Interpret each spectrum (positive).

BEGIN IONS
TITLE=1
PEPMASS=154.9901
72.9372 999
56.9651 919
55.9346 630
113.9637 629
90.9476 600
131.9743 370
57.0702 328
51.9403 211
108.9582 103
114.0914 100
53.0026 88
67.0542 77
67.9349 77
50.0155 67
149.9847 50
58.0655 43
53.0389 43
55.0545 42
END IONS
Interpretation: Likely inorganic or metal-containing ion. RT 4.1 min.

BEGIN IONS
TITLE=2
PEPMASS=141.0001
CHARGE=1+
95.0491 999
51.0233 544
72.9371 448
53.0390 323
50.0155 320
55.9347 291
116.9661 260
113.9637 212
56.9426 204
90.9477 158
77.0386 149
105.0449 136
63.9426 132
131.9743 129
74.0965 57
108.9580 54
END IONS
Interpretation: Composition C6H5O2S+; not identified further. Some main peaks are unassigned, so the spectrum may be mixed. RT 4.1 min.

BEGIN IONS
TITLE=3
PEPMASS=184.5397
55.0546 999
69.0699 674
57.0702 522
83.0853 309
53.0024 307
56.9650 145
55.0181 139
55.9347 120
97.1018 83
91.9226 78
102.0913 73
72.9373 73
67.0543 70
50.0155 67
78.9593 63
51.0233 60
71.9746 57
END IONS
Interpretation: No confident match or formula. RT 4.0 min.

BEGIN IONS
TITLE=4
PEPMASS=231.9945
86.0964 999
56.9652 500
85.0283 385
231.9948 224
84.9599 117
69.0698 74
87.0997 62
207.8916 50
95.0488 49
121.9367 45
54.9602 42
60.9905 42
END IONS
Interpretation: Likely inorganic or metal-containing ion. This scan alone may not settle the call. RT 4.1 min.

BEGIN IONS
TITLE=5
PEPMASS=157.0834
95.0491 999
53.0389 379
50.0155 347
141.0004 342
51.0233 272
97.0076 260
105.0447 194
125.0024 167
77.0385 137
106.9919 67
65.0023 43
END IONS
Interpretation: Ion formula probably C6H14NaO3+. The call may need more than this one scan. RT 4.1 min.

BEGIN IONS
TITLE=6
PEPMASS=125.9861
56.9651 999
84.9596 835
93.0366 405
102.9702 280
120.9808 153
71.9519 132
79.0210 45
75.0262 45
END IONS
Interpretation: Likely inorganic or metal-containing ion. RT 4.1 min.

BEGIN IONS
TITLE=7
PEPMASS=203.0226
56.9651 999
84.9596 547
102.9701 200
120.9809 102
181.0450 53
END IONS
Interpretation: Likely inorganic or metal-containing ion. RT 4.0 min.

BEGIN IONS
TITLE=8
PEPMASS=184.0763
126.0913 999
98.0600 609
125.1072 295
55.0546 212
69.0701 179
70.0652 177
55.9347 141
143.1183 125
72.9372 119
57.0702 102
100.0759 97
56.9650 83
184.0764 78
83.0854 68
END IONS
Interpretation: Not annotated. RT 4.1 min.

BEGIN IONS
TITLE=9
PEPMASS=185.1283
126.0913 999 C7H12NO+ (loss of C2H5NO)
98.0600 805 C5H8NO+ (loss of C4H9NO)
185.1286 271 precursor
125.1074 242 C7H13N2+ (loss of C2H4O2)
70.0652 176 C4H8N+ pyrrolinium (proline/pyrrolidine immonium)
143.1177 151 C7H15N2O+ (loss of C2H2O)
55.0546 142 C4H7+
56.9651 100
100.0756 97 C5H10NO+ (loss of C4H7NO)
57.0703 94 C4H9+
69.0700 74 C5H9+
69.0336 72 C4H5O+
127.0947 45
END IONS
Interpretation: [M+H]+ of C9H16N2O2, probably N-[3-(2-oxopyrrolidin-1-yl)propyl]acetamide, CC(=O)NCCCN1CCCC1=O. Likely class: Pyrrolidines. RT 4.1 min.
Possible structures for C9H16N2O2 [M+H]+ (probability): 0.76 N-[3-(2-oxopyrrolidin-1-yl)propyl]acetamide, CC(=O)NCCCN1CCCC1=O | 0.24 other

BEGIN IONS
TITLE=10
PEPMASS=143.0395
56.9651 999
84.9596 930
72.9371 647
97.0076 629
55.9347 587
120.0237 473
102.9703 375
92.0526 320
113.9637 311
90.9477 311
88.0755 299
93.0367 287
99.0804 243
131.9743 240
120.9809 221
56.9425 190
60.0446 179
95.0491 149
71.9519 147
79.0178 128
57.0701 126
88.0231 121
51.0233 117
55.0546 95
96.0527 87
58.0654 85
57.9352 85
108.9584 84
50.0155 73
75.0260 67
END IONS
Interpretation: Low-mass fragments fit 95.0491 C6H7O+. RT 4.1 min.

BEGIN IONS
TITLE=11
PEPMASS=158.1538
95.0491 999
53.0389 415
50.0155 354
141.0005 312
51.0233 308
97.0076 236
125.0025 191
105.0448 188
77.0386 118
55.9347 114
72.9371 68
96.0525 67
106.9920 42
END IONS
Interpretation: Ion formula probably C9H20NO+. The call may need more than this one scan. Some main peaks are unassigned, so the spectrum may be mixed. RT 4.0 min.

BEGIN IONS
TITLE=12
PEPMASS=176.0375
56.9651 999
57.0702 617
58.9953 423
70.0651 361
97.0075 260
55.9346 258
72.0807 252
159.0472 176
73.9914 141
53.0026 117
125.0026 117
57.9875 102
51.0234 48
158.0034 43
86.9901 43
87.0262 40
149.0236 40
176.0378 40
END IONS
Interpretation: Ion formula probably C6H10NO3S+. Another ion of the same compound would help confirm this. RT 4.0 min.

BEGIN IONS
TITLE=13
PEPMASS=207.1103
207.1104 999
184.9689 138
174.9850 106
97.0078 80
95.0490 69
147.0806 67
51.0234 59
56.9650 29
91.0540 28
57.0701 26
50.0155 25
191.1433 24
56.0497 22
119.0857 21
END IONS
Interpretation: Composition C9H16N2NaO2+; not identified further. Another ion of the same compound would help confirm this. RT 4.1 min.

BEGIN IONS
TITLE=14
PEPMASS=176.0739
56.9651 999
57.0702 587 C4H9+
70.0652 387 C4H8N+
58.9953 387 C2H3S+
55.9347 266
72.0807 242 C4H10N+
97.0076 214
159.0472 212 C7H11O2S+ (loss of NH3)
53.0026 145 C3HO+
125.0024 136
73.9915 130
50.0155 96
176.0742 91 precursor
57.9875 70
87.0264 65 C4H7S+ (loss of C3H7NO2)
74.9754 62
86.9900 40 C3H3OS+ (loss of C4H11NO)
END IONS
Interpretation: Ion formula probably C7H14NO2S+. RT 4.0 min.

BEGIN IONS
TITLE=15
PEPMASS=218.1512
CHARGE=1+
95.0491 999 C6H7O+
218.1516 817 precursor
51.0234 626 C4H3+
50.0155 397 C4H2+•
96.0525 366
53.0390 361 C4H5+
141.0004 299
161.0256 244
52.0267 210
143.9993 199
142.9960 196
194.9435 180
105.0447 180
56.9651 163
54.0423 120
160.0229 112
51.0189 86
63.9425 56
77.0387 55 C6H5+
END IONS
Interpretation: Ion C12H21NNaO+, likely [M+Na]+ of C12H21NO; structure open. Another ion of the same compound would help confirm this. RT 4.1 min.

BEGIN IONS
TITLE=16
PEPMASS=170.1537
72.0444 999 C3H6NO+ (loss of C7H14)
55.0545 732 C4H7+
89.0708 663
170.1538 530 precursor
95.0491 216
69.0701 198 C5H9+
83.0855 185 C6H11+ (loss of C4H9NO)
50.0154 102 C4H2+•
56.9651 97
53.0389 95 C4H5+
51.0233 84 C4H3+
55.9347 74
141.0003 64
53.0025 60 C3HO+
131.9539 44
102.0928 41
84.0439 41 C4H6NO+ (loss of C6H14)
60.9580 40
67.0544 40 C5H7+
END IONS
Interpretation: Ion C10H20NO+, likely [M+H]+ of C10H19NO; structure open. RT 4.1 min.

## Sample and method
Sample origin: Homo sapiens
Instrument: Q Exactive
Run details: material: plasma; clinical group: first episode psychosis
Title: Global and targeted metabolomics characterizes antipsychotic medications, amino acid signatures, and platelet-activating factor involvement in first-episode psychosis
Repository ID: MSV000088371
